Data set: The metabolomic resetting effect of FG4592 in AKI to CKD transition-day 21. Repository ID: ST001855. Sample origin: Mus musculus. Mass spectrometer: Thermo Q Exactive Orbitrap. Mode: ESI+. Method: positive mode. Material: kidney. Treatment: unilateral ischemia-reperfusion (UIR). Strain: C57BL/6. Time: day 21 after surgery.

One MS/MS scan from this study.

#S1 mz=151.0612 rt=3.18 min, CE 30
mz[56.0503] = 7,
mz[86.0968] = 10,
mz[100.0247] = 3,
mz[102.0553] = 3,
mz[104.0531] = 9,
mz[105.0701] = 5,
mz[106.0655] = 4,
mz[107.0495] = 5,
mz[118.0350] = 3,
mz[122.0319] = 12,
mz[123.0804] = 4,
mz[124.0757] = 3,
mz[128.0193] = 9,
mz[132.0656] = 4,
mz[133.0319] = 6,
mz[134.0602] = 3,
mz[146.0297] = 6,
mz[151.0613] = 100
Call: Ion formula probably C5H12NO2S+. What was isolated is the M+1 isotope of that ion. The spectrum may be mixed.
